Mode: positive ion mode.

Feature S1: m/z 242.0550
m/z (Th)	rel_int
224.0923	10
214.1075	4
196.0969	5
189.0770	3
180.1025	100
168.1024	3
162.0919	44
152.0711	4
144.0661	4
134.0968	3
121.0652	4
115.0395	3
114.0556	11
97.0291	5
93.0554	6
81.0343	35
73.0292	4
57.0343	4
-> By mass alone: 97.0291 C5H5O2+, 93.0554 C3H9O3+, 81.0343 C5H5O+. No confident formula. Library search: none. RT = 2.0 min

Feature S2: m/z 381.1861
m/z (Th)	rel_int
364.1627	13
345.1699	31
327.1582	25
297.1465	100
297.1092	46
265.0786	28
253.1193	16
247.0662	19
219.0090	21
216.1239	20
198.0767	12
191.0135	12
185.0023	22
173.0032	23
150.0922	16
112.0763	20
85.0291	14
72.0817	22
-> Tentative composition C15H29N2O9+. The call may need more than this one scan. RT = 2.0 min.
Fragment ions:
- 364.1627 C15H26NO9+
- 297.1465 C14H21N2O5+
- 297.1092 C13H17N2O6+
- 253.1193 C12H17N2O4+
- 216.1239 C10H18NO4+
- 198.0767 C9H12NO4+
- 150.0922 C9H12NO+
- 112.0763 C6H10NO+
- 85.0291 C4H5O2+
- 72.0817 C4H10N+

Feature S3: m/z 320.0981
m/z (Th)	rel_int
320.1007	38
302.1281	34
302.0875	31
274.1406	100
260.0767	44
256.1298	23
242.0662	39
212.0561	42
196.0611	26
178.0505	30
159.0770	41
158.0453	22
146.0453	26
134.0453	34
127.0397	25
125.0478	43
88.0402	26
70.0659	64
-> Composition C12H18NO9+; not identified further. RT = 2.0 min.
Fragment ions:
- 320.1007 C12H18NO9+ (precursor)
- 302.0875 C12H16NO8+
- 260.0767 C10H14NO7+
- 242.0662 C10H12NO6+
- 212.0561 C9H10NO5+
- 196.0611 C9H10NO4+
- 178.0505 C9H8NO3+
- 158.0453 C6H8NO4+
- 146.0453 C5H8NO4+
- 134.0453 C4H8NO4+
- 127.0397 C6H7O3+
- 125.0478 C6H7NO2+•
- 88.0402 C3H6NO2+
- 70.0659 C4H8N+

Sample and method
Source given for the study: cereal vinegar sediment (food)
Acquired on: Q Exactive HF-X
Extract: 80% methanol
Method: positive mode, HSS T3, Q Exactive HF-X
Material: cereal vinegar sediment
Title: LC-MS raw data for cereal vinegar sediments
Tags: cereal vinegar sediment, LC-MS
MassIVE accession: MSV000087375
